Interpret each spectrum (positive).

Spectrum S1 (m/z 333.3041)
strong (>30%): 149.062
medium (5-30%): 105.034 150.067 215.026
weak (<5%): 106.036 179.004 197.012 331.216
Tentative composition C19H41O4+. This scan alone may not settle the call. Much of the strong signal is not assigned to this ion. Observed at 7.4 min.

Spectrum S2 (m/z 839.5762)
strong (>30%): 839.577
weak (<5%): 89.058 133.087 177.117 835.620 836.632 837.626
Tentative composition C41H84NaO15+. This scan alone may not settle the call. Observed at 7.4 min.

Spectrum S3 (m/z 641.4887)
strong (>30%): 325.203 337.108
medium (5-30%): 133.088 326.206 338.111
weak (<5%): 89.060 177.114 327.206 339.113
Composition C33H69O11+; not identified further. This scan alone may not settle the call. Observed at 7.5 min.

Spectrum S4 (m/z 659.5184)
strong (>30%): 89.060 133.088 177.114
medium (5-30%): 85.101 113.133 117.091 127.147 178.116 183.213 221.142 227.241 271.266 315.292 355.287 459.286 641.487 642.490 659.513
Low-mass fragments fit 113.133 C8H17+, 89.060 C4H9O2+, 85.101 C6H13+. Ranked ion formulas (unconfirmed): C36H71N2O8+, score 0.17. Observed at 7.5 min.

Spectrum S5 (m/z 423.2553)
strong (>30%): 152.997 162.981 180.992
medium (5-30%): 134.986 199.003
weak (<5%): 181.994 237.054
Tentatively dibutyl 2-dibutoxyphosphorylbutanedioate, CCCCOC(=O)CC(C(=O)OCCCC)P(=O)(OCCCC)OCCCC (C20H39O7P, [M+H]+). This scan alone may not settle the call. (p = 0.51). Observed at 7.5 min.
Ranked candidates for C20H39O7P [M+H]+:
dibutyl 2-dibutoxyphosphorylbutanedioate, CCCCOC(=O)CC(C(=O)OCCCC)P(=O)(OCCCC)OCCCC, p=0.51
something else, p=0.49
Fragment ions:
134.986 C3H4O4P+
152.997 C3H6O5P+
162.981 C4H4O5P+
180.992 C4H6O6P+
237.054 C8H14O6P+

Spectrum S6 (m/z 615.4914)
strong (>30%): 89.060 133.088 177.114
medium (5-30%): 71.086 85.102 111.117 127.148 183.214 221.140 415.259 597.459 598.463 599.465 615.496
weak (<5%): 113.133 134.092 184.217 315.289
Low-mass fragments fit 127.148 C9H19+, 111.117 C8H15+, 89.060 C4H9O2+, 85.102 C6H13+, 71.086 C5H11+. Ranked ion formulas (unconfirmed): C34H67N2O7+, score 0.40. Observed at 7.5 min.

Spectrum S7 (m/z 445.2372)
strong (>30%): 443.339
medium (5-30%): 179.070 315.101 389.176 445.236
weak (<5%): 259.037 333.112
Tentative composition C20H39NaO7P+. This scan alone may not settle the call. Much of the strong signal is not assigned to this ion. Observed at 7.5 min.

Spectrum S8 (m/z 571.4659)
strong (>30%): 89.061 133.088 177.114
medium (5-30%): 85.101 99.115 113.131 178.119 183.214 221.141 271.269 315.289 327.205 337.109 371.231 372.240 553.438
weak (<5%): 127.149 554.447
Low-mass fragments fit 99.115 C7H15+, 89.061 C4H9O2+, 85.101 C6H13+. Observed at 7.6 min.

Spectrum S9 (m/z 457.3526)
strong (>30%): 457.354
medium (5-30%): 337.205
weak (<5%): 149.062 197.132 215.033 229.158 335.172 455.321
Composition C24H50NaO6+; not identified further. This ion alone may not settle the call. Observed at 7.7 min.

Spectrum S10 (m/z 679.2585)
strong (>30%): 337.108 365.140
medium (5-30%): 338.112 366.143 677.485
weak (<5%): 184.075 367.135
Ranked ion formulas (unconfirmed): C33H43O15+, score 0.38. Observed at 7.7 min.

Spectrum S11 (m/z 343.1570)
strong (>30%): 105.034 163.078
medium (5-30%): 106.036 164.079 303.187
Composition C20H23O5+; not identified further. This scan alone may not settle the call. Much of the strong signal is not assigned to this ion. Observed at 7.7 min.

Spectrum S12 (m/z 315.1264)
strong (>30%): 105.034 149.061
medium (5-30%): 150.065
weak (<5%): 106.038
Likely Diethylene glycol dibenzoate, O=C(OCCOCCOC(=O)c1ccccc1)c1ccccc1 or a close isomer (C18H18O5, [M+H]+). (p = 0.89). Observed at 7.8 min.
Ranked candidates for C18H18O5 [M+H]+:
Diethylene glycol dibenzoate, O=C(OCCOCCOC(=O)c1ccccc1)c1ccccc1, p=0.45
something else, p=0.55
Fragment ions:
105.034 C7H5O+
149.061 C9H9O2+

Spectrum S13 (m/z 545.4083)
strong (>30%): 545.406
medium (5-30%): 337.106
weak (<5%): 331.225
Tentative composition C28H58NaO8+. This ion alone may not settle the call. Observed at 7.9 min.

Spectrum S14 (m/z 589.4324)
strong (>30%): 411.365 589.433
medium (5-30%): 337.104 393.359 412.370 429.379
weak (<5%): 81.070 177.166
Tentative composition C30H62NaO9+. This ion alone may not settle the call. (p = 0.79). Observed at 8.0 min.
Fragment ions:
429.379 C29H49O2+
589.433 C30H62NaO9+ precursor

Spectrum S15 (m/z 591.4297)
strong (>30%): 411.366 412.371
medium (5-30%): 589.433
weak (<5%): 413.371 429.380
Tentative composition C35H59O7+. This scan alone may not settle the call. (p = 0.70). Observed at 8.0 min.
Ranked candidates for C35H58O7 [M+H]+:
CCC(CCC(C)C1CCC2C3C(=O)C=C4CC(OC5OC(CO)C(O)C(O)C5O)CCC4(C)C3CCC12C)C(C)C, p=0.18
something else, p=0.82
Fragment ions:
411.366 C29H47O+

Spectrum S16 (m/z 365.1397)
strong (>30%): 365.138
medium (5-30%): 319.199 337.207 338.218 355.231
Tentative composition C20H22NaO5+. This scan alone may not settle the call. Observed at 8.1 min.

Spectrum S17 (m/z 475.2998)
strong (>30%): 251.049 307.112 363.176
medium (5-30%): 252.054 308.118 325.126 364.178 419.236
Ion C28H44O4P+, likely [M+H]+ of C28H43O4P; structure open. (p = 0.90). Observed at 8.2 min.
Ranked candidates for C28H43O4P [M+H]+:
bis(2,4-ditert-butylphenyl) hydrogen phosphate, CC(C)(C)c1ccc(OP(=O)(O)Oc2ccc(C(C)(C)C)cc2C(C)(C)C)c(C(C)(C)C)c1, p=0.30
bis(2,6-ditert-butylphenyl) hydrogen phosphate, CC(C)(C)c1cccc(C(C)(C)C)c1OP(=O)(O)Oc1c(C(C)(C)C)cccc1C(C)(C)C, p=0.07
CC(C)(C)CC(C)(C)c1ccc(OP(=O)(O)Oc2ccc(C(C)(C)CC(C)(C)C)cc2)cc1, p=0.04
bis(3,5-ditert-butylphenyl) hydrogen phosphate, CC(C)(C)c1cc(OP(=O)(O)Oc2cc(C(C)(C)C)cc(C(C)(C)C)c2)cc(C(C)(C)C)c1, p=0.03
something else, p=0.56
Fragment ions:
307.112 C16H20O4P+
363.176 C20H28O4P+
419.236 C24H36O4P+ loss of C4H8

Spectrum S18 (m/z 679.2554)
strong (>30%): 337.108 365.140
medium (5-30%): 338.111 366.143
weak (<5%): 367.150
Ranked ion formulas (unconfirmed): C40H39O10+, score 0.17. Observed at 8.2 min.

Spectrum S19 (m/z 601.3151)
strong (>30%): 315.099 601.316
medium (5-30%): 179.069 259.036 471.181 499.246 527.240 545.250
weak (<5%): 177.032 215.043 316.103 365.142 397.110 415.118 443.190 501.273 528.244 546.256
Ion C28H51NaO10P+, likely [M+Na]+ of C28H51O10P; structure open. This scan alone may not settle the call. (p = 0.79). Observed at 8.3 min.
Fragment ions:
415.118 C16H25NaO9P+
471.181 C20H33NaO9P+
527.240 C24H41NaO9P+ loss of C4H10O
545.250 C24H43NaO10P+ loss of C4H8
601.316 C28H51NaO10P+ precursor

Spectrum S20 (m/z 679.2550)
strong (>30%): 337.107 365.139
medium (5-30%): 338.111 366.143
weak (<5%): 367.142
Ranked ion formulas (unconfirmed): C40H39O10+, score 0.22. Observed at 8.7 min.

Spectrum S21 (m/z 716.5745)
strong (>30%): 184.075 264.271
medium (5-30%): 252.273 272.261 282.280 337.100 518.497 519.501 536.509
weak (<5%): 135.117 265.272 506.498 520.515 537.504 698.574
Mass differences fit C6H12O6 to 536.509. Ranked ion formulas (unconfirmed): C40H78NO9+, score 0.11. Observed at 8.8 min.

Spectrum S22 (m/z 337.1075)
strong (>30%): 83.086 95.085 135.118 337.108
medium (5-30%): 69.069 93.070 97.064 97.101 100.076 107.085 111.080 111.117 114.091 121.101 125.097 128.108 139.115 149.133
Low-mass fragments fit 111.117 C8H15+, 97.101 C7H13+, 83.086 C6H11+, 69.069 C5H9+. Ranked ion formulas (unconfirmed): C12H21N2O7S+, score 0.18. Observed at 9.2 min.

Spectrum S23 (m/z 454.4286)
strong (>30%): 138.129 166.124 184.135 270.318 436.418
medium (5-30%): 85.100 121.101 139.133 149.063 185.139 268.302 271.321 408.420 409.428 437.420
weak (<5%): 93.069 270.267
[M+H]+ of C28H55NO3; a weak lead is 10-(octadecylamino)-10-oxodecanoic acid, CCCCCCCCCCCCCCCCCCNC(=O)CCCCCCCCC(=O)O or something close to it. (p = 0.69). Observed at 9.2 min.
Ranked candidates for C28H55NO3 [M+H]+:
10-(octadecylamino)-10-oxodecanoic acid, CCCCCCCCCCCCCCCCCCNC(=O)CCCCCCCCC(=O)O, p=0.69
something else, p=0.31
Fragment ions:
85.100 C6H13+
93.069 C7H9+
121.101 C9H13+
138.129 C9H16N+
166.124 C10H16NO+
184.135 C10H18NO2+
268.302 C18H38N+
270.318 C18H40N+
408.420 C27H54NO+ loss of CH2O2
436.418 C28H54NO2+ loss of H2O

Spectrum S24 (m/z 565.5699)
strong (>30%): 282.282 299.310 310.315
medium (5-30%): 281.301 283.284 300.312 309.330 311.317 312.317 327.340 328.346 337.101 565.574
Likely N-[2-(hexadecanoylamino)ethyl]octadecanamide, CCCCCCCCCCCCCCCCCC(=O)NCCNC(=O)CCCCCCCCCCCCCCC or a close isomer (C36H72N2O2, [M+H]+). Class: Fatty Acyls. (p = 0.73). Observed at 9.4 min.
Ranked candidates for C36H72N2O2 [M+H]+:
N-[2-(hexadecanoylamino)ethyl]octadecanamide, CCCCCCCCCCCCCCCCCC(=O)NCCNC(=O)CCCCCCCCCCCCCCC, p=0.73
something else, p=0.27
Fragment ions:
282.282 C18H36NO+
299.310 C18H39N2O+
309.330 C20H41N2+
310.315 C20H40NO+
327.340 C20H43N2O+
565.574 C36H73N2O2+ precursor

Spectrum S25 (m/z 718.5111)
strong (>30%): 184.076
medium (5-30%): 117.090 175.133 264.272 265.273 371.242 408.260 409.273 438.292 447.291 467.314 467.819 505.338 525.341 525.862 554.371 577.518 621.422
Tentative composition C42H73NO6P+. This ion alone may not settle the call. (p = 0.76). Observed at 9.4 min.
Fragment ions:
117.090 C6H13O2+
175.133 C9H19O3+
264.272 C18H34N+
447.291 C23H44O6P+
525.341 C29H50O6P+

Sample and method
Organism: Homo sapiens
MS platform: maXis
Preparation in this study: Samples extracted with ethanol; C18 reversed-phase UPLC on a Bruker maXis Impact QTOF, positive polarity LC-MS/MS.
Method: C18 RP-UPLC maXis Impact positive mode
Material: feces
Clinical group: healthy late preterm infant
Keywords: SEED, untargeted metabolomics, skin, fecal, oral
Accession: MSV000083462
